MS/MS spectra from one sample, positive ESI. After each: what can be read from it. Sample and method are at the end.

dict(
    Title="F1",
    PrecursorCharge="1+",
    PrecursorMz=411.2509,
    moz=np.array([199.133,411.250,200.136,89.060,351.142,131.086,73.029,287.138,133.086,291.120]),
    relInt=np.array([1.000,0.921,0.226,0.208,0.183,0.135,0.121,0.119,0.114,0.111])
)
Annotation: Ion formula probably C24H36NaO4+. Another ion of the same compound would help confirm this. Confidence 0.73. RT = 240 s.
Assigned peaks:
- 73.029 = C3H5O2+
- 131.086 = C10H11+
- 199.133 = C11H19O3+
- 411.250 = C24H36NaO4+ (precursor)

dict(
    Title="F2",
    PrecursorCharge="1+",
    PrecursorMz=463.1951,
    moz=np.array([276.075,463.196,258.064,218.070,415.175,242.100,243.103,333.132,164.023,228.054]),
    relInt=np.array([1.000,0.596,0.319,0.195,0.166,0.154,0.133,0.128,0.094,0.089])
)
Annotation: Ranked ion formulas (unconfirmed): C18H32N4O8P+ (94% of fragment height). RT = 30 s

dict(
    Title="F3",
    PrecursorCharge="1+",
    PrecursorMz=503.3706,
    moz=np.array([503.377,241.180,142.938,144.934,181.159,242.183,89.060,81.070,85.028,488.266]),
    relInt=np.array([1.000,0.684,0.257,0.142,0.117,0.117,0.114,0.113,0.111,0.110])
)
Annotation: Fragments with one fitting formula: 89.060 C4H9O2+, 85.028 C4H5O2+, 81.070 C6H9+. RT = 304 s

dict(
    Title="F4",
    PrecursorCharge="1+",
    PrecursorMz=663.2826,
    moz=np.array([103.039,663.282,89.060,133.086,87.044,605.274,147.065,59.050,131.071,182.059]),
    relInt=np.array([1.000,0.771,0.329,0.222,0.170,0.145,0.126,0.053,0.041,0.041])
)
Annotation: Fragments with one fitting formula: 147.065 C6H11O4+, 103.039 C4H7O3+, 89.060 C4H9O2+, 87.044 C4H7O2+, 59.050 C3H7O+. Ranked ion formulas (unconfirmed): C25H47N2O18+ (88% of fragment height). RT = 185 s

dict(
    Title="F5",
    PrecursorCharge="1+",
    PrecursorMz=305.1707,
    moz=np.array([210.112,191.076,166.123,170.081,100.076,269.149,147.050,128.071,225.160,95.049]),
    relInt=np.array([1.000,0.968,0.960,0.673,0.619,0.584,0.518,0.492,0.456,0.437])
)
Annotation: Ion formula probably C13H25N2O6+. Another ion of the same compound would help confirm this. Confidence 0.89. RT = 24 s.
Assigned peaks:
- 95.049 = C6H7O+
- 100.076 = C5H10NO+
- 128.071 = C6H10NO2+ loss of C7H15NO4
- 166.123 = C10H16NO+ loss of C3H9NO5
- 170.081 = C8H12NO3+ loss of C5H13NO3
- 210.112 = C11H16NO3+ loss of C2H9NO3
- 225.160 = C12H21N2O2+ loss of CH4O4
- 269.149 = C13H21N2O4+ loss of 2 H2O

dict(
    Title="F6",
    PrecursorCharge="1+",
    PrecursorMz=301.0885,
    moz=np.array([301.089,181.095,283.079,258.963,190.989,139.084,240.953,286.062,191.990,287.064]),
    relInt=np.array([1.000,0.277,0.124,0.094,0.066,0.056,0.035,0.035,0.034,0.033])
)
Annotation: Precursor loses H2O to 283.079. RT = 18 s

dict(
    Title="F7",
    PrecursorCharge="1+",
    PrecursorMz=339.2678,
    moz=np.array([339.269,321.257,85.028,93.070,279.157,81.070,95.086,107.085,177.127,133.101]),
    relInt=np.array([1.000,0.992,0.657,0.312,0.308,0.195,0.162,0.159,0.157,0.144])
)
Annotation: Ion formula probably C24H35O+. Confidence 0.59. RT = 278 s.
Assigned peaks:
- 81.070 = C6H9+
- 93.070 = C7H9+
- 95.086 = C7H11+
- 107.085 = C8H11+
- 177.127 = C12H17O+ loss of C12H18
- 321.257 = C24H33+ loss of H2O
- 339.269 = C24H35O+ (precursor)

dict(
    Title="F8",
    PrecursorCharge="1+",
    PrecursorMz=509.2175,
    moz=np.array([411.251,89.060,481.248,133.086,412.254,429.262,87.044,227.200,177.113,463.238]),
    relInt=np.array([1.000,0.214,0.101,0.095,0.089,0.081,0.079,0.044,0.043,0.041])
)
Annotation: Ion formula probably C24H38NaO8S+. Confidence 0.83. RT = 240 s.
Assigned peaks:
- 87.044 = C4H7O2+
- 89.060 = C4H9O2+
- 177.113 = C8H17O4+
- 227.200 = C14H27O2+
- 411.251 = C24H36NaO4+ loss of H2O4S
- 429.262 = C24H38NaO5+ loss of SO3

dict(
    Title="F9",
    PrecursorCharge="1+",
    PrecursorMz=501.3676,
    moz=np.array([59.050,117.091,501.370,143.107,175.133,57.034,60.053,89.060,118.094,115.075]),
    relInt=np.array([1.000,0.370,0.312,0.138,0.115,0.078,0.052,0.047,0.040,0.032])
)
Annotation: Ion formula probably C30H49N2O4+. Confidence 0.52. RT = 268 s.
Assigned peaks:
- 57.034 = C3H5O+
- 59.050 = C3H7O+
- 117.091 = C6H13O2+
- 143.107 = C8H15O2+
- 175.133 = C9H19O3+
- 501.370 = C30H49N2O4+ (precursor)
Candidates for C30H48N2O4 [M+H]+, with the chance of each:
- 10% Vicenistatin, CNC1C(O)CC(OC2CC=C(C)CC(C)=CC=CCCC(C)CNC(=O)C=CC=CC2C)OC1C
- 90% other

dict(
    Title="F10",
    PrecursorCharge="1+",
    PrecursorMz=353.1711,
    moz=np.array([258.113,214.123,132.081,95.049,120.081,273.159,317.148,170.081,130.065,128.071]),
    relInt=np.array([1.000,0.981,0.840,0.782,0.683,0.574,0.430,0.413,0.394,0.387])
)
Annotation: C17H25N2O6+; most likely C17H24N2O6 as [M+H]+. No structure assigned. This scan alone may not settle the call. Confidence 0.86. RT = 96 s.
Assigned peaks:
- 95.049 = C6H7O+
- 120.081 = C8H10N+
- 128.071 = C6H10NO2+
- 130.065 = C9H8N+
- 132.081 = C9H10N+
- 170.081 = C8H12NO3+ loss of C9H13NO3
- 214.123 = C14H16NO+ loss of C3H9NO5
- 258.113 = C15H16NO3+ loss of C2H9NO3
- 273.159 = C16H21N2O2+ loss of CH4O4

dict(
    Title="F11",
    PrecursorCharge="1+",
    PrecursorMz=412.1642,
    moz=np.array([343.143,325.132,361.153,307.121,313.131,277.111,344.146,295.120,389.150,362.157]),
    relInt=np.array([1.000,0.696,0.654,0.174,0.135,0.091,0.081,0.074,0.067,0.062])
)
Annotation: Ranked ion formulas (unconfirmed): C16H30NO9S+ (88% of fragment height). RT = 132 s

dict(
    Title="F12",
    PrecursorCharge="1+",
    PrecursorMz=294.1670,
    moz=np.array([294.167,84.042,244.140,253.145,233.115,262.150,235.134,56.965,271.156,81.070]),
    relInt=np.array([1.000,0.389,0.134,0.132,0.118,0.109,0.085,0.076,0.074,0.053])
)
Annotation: Ion formula probably C14H25NNaO4+. RT = 255 s

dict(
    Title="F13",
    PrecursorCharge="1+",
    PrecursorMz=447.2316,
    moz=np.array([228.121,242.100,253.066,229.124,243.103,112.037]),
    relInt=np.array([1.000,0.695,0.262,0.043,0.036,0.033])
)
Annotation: Unknown. RT = 30 s

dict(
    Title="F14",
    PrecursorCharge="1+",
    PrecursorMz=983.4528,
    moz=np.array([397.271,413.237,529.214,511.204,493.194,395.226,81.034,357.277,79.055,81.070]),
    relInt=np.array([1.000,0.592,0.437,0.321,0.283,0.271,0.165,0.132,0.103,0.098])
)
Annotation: Fragments with one fitting formula: 81.070 C6H9+, 81.034 C5H5O+, 79.055 C6H7+. RT = 277 s

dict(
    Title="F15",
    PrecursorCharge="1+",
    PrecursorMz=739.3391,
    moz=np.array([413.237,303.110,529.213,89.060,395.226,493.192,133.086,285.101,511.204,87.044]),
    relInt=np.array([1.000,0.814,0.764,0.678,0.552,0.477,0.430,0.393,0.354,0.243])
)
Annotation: Fragments with one fitting formula: 89.060 C4H9O2+, 87.044 C4H7O2+. RT = 280 s

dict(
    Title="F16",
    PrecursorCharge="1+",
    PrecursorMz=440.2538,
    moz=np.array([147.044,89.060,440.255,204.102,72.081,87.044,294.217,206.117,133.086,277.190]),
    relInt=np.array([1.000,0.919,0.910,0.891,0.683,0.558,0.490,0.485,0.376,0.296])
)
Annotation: C25H34N3O4+; most likely C25H33N3O4 as [M+H]+. No structure assigned. Confidence 0.84. RT = 187 s.
Assigned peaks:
- 72.081 = C4H10N+
- 87.044 = C4H7O2+
- 147.044 = C9H7O2+
- 204.102 = C12H14NO2+
- 206.117 = C12H16NO2+
- 277.190 = C16H25N2O2+ loss of C9H9NO2
- 294.217 = C16H28N3O2+ loss of C9H6O2
- 440.255 = C25H34N3O4+ (precursor)
Candidates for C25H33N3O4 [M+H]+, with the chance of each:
- 10% O=C(C=Cc1ccc(O)cc1)NCCCCNCCCNC(=O)CCc1ccc(O)cc1 (in silico)
- 4% NCCCCN(CCCNC(=O)C=Cc1ccc(O)cc1)C(=O)CCc1ccc(O)cc1 (in silico)
- 86% other

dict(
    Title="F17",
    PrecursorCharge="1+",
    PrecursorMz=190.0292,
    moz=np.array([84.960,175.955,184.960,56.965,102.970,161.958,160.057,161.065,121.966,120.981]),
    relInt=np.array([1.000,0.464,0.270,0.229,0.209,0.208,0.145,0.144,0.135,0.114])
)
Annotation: Precursor loses C5H8 to 121.966. RT = 111 s

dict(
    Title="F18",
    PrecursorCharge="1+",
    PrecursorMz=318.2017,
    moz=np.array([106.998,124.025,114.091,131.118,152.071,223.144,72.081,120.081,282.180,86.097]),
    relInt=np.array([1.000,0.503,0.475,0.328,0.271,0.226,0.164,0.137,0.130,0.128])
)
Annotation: C14H28N3O5+; most likely C14H27N3O5 as [M+H]+. No structure assigned. This scan alone may not settle the call. Confidence 0.79. RT = 26 s.
Assigned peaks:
- 72.081 = C4H10N+
- 86.097 = C5H12N+
- 106.998 = C2H3O5+
- 114.091 = C6H12NO+
- 120.081 = C8H10N+ loss of C6H18N2O5
- 124.025 = C2H6NO5+ loss of C12H22N2
- 131.118 = C6H15N2O+ loss of C8H13NO4
- 152.071 = C8H10NO2+ loss of C6H18N2O3
- 223.144 = C12H19N2O2+ loss of C2H9NO3
- 282.180 = C14H24N3O3+ loss of 2 H2O

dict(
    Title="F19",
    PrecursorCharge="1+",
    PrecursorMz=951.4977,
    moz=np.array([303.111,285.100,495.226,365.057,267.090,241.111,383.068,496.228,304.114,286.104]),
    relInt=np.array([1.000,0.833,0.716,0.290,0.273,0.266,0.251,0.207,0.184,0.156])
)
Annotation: Not annotated. RT = 294 s

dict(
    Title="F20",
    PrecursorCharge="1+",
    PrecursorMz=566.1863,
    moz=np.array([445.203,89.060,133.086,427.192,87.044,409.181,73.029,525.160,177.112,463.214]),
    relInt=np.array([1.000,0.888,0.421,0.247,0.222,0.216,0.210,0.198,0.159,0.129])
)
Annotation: Fragments with one fitting formula: 89.060 C4H9O2+, 87.044 C4H7O2+, 73.029 C3H5O2+. RT = 264 s

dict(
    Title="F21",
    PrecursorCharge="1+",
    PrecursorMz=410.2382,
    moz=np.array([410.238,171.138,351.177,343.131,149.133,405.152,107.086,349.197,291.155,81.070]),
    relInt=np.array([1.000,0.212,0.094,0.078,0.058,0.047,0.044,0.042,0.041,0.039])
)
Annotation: Ion formula probably C18H36NO9+. Another ion of the same compound would help confirm this. Confidence 0.58. RT = 315 s.
Assigned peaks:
- 81.070 = C6H9+
- 107.086 = C8H11+
- 149.133 = C11H17+
- 171.138 = C10H19O2+
- 410.238 = C18H36NO9+ (precursor)

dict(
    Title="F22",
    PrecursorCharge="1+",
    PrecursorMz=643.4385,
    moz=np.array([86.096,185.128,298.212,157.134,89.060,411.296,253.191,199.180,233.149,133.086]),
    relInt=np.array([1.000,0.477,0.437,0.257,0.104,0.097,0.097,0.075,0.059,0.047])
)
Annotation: C31H59N6O8+; most likely C31H58N6O8 as [M+H]+. No structure assigned. Confidence 0.89. RT = 269 s.
Assigned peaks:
- 86.096 = C5H12N+
- 157.134 = C8H17N2O+
- 185.128 = C9H17N2O2+
- 199.180 = C11H23N2O+
- 233.149 = C10H21N2O4+
- 253.191 = C14H25N2O2+
- 298.212 = C15H28N3O3+

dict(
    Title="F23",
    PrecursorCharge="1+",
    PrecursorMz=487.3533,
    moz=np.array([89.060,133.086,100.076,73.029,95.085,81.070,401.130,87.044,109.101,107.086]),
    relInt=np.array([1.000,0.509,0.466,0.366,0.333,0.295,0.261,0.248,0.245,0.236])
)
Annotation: Fragments with one fitting formula: 109.101 C8H13+, 107.086 C8H11+, 100.076 C5H10NO+, 95.085 C7H11+, 89.060 C4H9O2+, 87.044 C4H7O2+, 81.070 C6H9+, 73.029 C3H5O2+. RT = 270 s

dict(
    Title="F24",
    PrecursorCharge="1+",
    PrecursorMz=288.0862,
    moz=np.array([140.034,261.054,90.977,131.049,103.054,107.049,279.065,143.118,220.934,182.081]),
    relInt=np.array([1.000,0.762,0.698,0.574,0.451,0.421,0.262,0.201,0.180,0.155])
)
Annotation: Fragments with one fitting formula: 143.118 C7H15N2O+, 140.034 C6H6NO3+, 107.049 C7H7O+, 103.054 C8H7+. RT = 59 s

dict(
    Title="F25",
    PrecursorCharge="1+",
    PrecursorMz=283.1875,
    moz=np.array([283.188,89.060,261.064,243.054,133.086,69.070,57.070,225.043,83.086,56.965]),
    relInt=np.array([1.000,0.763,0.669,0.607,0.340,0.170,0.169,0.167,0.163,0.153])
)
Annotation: C14H28NaO4+; most likely C14H28O4 as [M+Na]+. No structure assigned. This scan alone may not settle the call. Confidence 0.74. RT = 291 s.
Assigned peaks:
- 57.070 = C4H9+
- 69.070 = C5H9+
- 83.086 = C6H11+
- 283.188 = C14H28NaO4+ (precursor)

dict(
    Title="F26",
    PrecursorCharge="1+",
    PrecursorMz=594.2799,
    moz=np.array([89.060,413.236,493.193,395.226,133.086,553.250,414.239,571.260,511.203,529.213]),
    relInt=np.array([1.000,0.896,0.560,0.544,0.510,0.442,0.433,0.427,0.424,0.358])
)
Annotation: Fragments with one fitting formula: 89.060 C4H9O2+. RT = 274 s

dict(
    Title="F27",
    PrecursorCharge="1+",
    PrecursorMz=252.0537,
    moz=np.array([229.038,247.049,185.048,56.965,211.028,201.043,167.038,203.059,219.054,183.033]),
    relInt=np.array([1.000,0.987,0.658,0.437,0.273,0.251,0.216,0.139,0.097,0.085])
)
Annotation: Likely calcium adduct ion: CaC10H14NO4+. Confidence 0.74. RT = 292 s

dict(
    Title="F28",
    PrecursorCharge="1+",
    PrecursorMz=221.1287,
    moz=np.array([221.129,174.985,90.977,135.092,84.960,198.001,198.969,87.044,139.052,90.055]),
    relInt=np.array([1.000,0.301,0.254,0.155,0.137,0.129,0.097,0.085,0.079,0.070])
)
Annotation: Ion formula probably C12H17N2O2+. Another ion of the same compound would help confirm this. RT = 37 s

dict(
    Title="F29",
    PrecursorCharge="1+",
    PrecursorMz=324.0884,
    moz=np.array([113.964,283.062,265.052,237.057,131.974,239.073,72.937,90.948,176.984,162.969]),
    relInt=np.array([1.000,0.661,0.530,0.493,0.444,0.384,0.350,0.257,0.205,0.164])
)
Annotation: Unknown. RT = 293 s

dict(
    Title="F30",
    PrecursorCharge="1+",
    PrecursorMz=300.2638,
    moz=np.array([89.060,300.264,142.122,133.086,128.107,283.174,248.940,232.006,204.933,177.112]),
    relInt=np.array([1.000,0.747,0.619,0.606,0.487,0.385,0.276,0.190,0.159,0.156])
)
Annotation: Fragments with one fitting formula: 142.122 C8H16NO+, 128.107 C7H14NO+, 89.060 C4H9O2+. RT = 160 s

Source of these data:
Organism: Homo sapiens
Acquired on: Q Exactive
Study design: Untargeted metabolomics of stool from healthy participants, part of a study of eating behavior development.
Material: stool
Method: C18 RP-UHPLC, Q Exactive, positive mode
Clinical group: healthy
Extract: ethanol-water (9:1)
Project: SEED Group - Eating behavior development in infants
Keywords: Metabolomics
Repository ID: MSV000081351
